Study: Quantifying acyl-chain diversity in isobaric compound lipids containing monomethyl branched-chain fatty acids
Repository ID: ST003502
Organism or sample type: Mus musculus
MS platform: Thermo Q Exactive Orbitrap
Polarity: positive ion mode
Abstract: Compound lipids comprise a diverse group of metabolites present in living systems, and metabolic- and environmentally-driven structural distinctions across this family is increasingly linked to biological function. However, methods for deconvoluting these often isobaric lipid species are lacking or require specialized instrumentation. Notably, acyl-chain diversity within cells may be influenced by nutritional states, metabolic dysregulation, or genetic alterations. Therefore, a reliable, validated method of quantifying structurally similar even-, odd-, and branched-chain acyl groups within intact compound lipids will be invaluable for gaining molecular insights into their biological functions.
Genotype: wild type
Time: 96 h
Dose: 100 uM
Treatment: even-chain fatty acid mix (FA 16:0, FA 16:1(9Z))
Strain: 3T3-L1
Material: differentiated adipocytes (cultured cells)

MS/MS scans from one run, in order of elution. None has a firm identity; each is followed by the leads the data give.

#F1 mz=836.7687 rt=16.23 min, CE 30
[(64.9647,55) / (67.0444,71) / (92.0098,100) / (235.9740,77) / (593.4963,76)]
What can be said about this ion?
Best ion formula, uncertain: C52H102NO6+. Much of the strong signal is not assigned to this ion.

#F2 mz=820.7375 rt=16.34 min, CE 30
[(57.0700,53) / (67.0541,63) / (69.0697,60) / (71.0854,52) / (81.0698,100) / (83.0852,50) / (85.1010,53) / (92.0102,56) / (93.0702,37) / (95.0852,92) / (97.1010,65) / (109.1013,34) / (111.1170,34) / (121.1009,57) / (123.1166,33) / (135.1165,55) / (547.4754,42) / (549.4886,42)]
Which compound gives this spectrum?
Ion C51H98NO6+, likely [M+NH4]+ of C51H94O6; structure open.
Assigned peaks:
  57.0700 C4H9+
  67.0541 C5H7+
  69.0697 C5H9+
  71.0854 C5H11+
  81.0698 C6H9+
  83.0852 C6H11+
  85.1010 C6H13+
  93.0702 C7H9+
  95.0852 C7H11+
  97.1010 C7H13+
  109.1013 C8H13+
  111.1170 C8H15+
  121.1009 C9H13+
  123.1166 C9H15+
  135.1165 C10H15+

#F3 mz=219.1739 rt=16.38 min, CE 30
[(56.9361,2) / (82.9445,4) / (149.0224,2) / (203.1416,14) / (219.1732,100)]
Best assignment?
Best ion formula, uncertain: C15H23O+. Possibly formed in the source.
Assigned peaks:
  203.1416 C14H19O+ (CH4 lost)
  219.1732 precursor

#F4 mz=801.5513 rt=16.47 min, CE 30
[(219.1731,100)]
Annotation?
Likely Irganox 3114, CC(C)(C)c1cc(Cn2c(=O)n(Cc3cc(C(C)(C)C)c(O)c(C(C)(C)C)c3)c(=O)n(Cc3cc(C(C)(C)C)c(O)c(C(C)(C)C)c3)c2=O)cc(C(C)(C)C)c1O (C48H69N3O6, [M+NH4]+).
Assigned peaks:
  219.1731 C15H23O+ (piece *Cc1cc(C(C)(C)C)c(O)c(C(C)(C)C)c1)
Candidates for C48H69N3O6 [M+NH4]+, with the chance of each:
  Irganox 3114, CC(C)(C)c1cc(Cn2c(=O)n(Cc3cc(C(C)(C)C)c(O)c(C(C)(C)C)c3)c(=O)n(Cc3cc(C(C)(C)C)c(O)c(C(C)(C)C)c3)c2=O)cc(C(C)(C)C)c1O: 0.77
  none of these: 0.23

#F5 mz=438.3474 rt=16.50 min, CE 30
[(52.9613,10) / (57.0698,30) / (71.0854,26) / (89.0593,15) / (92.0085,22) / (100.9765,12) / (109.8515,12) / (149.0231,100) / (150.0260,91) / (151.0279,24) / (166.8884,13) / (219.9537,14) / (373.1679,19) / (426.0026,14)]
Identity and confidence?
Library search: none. No formula scored well. Small ions: 89.0593 C4H9O2+, 71.0854 C5H11+, 57.0698 C4H9+.

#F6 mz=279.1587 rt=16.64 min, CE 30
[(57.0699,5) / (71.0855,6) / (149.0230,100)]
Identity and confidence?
Tentatively MEHP, CCCCC(CC)COC(=O)c1ccccc1C(=O)O (C16H22O4, [M+H]+).
Assigned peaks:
  57.0699 C4H9+
  71.0855 C5H11+
  149.0230 C8H5O3+
Candidates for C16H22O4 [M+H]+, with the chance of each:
  MEHP, CCCCC(CC)COC(=O)c1ccccc1C(=O)O: 0.66
  Octyl hydrogen phthalate, CCCCCCCCOC(=O)c1ccccc1C(=O)O: 0.04
  none of these: 0.30

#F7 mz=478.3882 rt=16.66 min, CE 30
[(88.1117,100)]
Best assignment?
Best ion formula, uncertain: C29H52NO4+.
Assigned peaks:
  88.1117 C5H14N+

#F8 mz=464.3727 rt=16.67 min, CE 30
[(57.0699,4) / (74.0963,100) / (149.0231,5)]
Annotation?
Best ion formula, uncertain: C28H50NO4+.
Assigned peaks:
  57.0699 C4H9+
  74.0963 C4H12N+
  149.0231 C8H5O3+

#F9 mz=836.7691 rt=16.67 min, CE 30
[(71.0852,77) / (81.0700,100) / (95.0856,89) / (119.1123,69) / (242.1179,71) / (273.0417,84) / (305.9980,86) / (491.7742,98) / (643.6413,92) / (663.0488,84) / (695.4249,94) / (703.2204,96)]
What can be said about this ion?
Best ion formula, uncertain: C52H102NO6+. Much of the strong signal is not assigned to this ion.

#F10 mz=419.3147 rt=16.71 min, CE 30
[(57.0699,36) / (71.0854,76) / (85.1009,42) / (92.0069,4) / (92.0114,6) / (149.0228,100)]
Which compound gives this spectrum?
Ion C26H43O4+, likely [M+H]+ of C26H42O4; structure open. Likely class: Benzene and substituted derivatives.
Assigned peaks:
  57.0699 C4H9+
  71.0854 C5H11+
  85.1009 C6H13+
  149.0228 C8H5O3+
Candidates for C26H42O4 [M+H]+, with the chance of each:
  Diisononyl phthalate, CC(C)CCCCCCOC(=O)c1ccccc1C(=O)OCCCCCCC(C)C: 0.30
  Bis(3,5,5-trimethylhexyl) phthalate, CC(CCOC(=O)c1ccccc1C(=O)OCCC(C)CC(C)(C)C)CC(C)(C)C: 0.05
  bis(2,4-dimethylheptyl) benzene-1,2-dicarboxylate, CCCC(C)CC(C)COC(=O)c1ccccc1C(=O)OCC(C)CC(C)CCC: 0.03
  none of these: 0.62

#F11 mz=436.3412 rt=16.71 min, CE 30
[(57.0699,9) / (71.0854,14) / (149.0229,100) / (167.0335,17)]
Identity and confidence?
Ion C26H46NO4+, likely [M+NH4]+ of C26H42O4; structure open.
Assigned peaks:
  57.0699 C4H9+
  71.0854 C5H11+
  149.0229 C8H5O3+
  167.0335 C8H7O4+
Candidates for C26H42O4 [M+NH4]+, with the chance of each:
  Dinonyl phthalate, CCCCCCCCCOC(=O)c1ccccc1C(=O)OCCCCCCCCC: 0.11
  Octyl decyl phthalate, CCCCCCCCCCOC(=O)c1ccccc1C(=O)OCCCCCCCC: 0.05
  1-O-heptyl 2-O-undecyl benzene-1,2-dicarboxylate, CCCCCCCCCCCOC(=O)c1ccccc1C(=O)OCCCCCCC: 0.04
  bis(2-ethylheptyl) benzene-1,2-dicarboxylate, CCCCCC(CC)COC(=O)c1ccccc1C(=O)OCC(CC)CCCCC: 0.03
  none of these: 0.77

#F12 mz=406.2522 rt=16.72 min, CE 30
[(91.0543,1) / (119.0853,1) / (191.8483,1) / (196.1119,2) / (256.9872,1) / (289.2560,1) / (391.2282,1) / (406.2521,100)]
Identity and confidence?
Likely diAMS, CC(C)(c1ccccc1)c1ccc(Nc2ccc(C(C)(C)c3ccccc3)cc2)cc1 (C30H31N, [M+H]+). Likely class: Benzene and substituted derivatives.
Assigned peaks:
  91.0543 C7H7+
  119.0853 C9H11+ (piece *C(C)(C)c1ccccc1)
  196.1119 C14H14N+
  391.2282 C29H29N+•
  406.2521 precursor
Candidates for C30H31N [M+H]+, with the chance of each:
  diAMS, CC(C)(c1ccccc1)c1ccc(Nc2ccc(C(C)(C)c3ccccc3)cc2)cc1: 0.81
  none of these: 0.19

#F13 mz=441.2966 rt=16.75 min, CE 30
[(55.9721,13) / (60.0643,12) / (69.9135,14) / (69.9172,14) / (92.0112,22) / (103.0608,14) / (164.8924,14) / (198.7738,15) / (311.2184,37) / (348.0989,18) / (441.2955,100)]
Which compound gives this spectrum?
Best ion formula, uncertain: C26H42NaO4+. Another ion of the same compound would help confirm this.

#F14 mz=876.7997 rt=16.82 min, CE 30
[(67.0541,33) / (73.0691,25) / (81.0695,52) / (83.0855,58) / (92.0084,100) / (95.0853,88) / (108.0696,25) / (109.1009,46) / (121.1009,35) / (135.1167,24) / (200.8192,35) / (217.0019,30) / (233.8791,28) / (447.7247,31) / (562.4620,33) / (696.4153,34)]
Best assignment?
Best ion formula, uncertain: C55H106NO6+. This scan alone may not settle the call.

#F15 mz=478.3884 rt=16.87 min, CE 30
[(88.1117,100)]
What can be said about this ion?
Best ion formula, uncertain: C29H52NO4+.
Assigned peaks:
  88.1117 C5H14N+

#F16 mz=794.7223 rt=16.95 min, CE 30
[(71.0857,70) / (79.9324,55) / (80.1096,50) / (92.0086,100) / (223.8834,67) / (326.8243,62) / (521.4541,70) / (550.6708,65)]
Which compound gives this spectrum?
Best ion formula, uncertain: C49H96NO6+. Much of the strong signal is not assigned to this ion.

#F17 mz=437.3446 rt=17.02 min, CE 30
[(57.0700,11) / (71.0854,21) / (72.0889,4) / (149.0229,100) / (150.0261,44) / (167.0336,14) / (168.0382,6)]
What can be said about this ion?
Ion formula C26H46NO4+; adduct and structure open. What was isolated is the M+1 isotope of that ion.

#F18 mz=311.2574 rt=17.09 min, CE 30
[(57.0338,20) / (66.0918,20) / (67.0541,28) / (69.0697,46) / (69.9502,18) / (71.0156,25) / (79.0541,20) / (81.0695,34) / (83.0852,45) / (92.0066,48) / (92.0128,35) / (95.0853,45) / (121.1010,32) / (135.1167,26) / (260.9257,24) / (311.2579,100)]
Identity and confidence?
Ion formula C19H35O3+; adduct and structure open.
Assigned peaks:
  57.0338 C3H5O+
  67.0541 C5H7+
  69.0697 C5H9+
  79.0541 C6H7+
  81.0695 C6H9+
  83.0852 C6H11+
  95.0853 C7H11+
  121.1010 C9H13+
  135.1167 C10H15+
  311.2579 precursor
Candidates, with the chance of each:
  S-Methoprene, COC(C)(C)CCCC(C)CC=CC(C)=CC(=O)OC(C)C as [M+H]+: 0.11
  Avocadene 1-acetate, C=CCCCCCCCCCCCC(O)CC(O)COC(C)=O as [M+H-H2O]+: 0.03
  none of these: 0.86

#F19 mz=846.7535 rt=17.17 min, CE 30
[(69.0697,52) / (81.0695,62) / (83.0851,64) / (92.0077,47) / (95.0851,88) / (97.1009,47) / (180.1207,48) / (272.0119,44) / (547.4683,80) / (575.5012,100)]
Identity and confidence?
Best ion formula, uncertain: C53H100NO6+.
Assigned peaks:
  69.0697 C5H9+
  81.0695 C6H9+
  83.0851 C6H11+
  95.0851 C7H11+
  97.1009 C7H13+
  575.5012 C37H67O4+

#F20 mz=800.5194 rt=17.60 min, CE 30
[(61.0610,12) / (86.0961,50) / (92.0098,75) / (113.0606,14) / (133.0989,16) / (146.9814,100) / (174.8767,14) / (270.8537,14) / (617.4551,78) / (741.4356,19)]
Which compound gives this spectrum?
Likely the lipid PC 36:6 (C44H76NO8P, [M+Na]+). Another ion of the same compound would help confirm this.
Assigned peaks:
  86.0961 C5H12N+
  92.0098 C3H3NNaO+
  146.9814 C2H5NaO4P+
  617.4551 C41H61O4+

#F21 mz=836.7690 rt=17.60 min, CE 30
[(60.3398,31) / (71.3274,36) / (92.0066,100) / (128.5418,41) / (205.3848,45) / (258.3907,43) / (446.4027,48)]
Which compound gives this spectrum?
Best ion formula, uncertain: C52H102NO6+. This scan alone may not settle the call. Much of the strong signal is not assigned to this ion.

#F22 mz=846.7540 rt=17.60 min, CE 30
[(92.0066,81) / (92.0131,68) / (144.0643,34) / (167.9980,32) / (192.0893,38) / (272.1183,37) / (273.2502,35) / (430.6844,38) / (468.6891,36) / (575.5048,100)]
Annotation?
Best ion formula, uncertain: C53H100NO6+.

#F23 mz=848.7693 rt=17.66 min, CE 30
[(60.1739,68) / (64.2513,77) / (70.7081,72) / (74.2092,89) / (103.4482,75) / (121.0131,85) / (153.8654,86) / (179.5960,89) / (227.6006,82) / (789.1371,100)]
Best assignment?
Best ion formula, uncertain: C53H102NO6+. Much of the strong signal is not assigned to this ion.

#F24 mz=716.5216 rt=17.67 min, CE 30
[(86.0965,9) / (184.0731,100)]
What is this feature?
Best ion formula, uncertain: C39H75NO8P+. Likely class: Glycerophospholipids. This scan alone may not settle the call.
Assigned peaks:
  86.0965 C5H12N+
  184.0731 C5H15NO4P+

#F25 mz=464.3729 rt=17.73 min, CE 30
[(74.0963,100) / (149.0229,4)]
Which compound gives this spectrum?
Best ion formula, uncertain: C28H50NO4+.
Assigned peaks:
  74.0963 C4H12N+
  149.0229 C8H5O3+
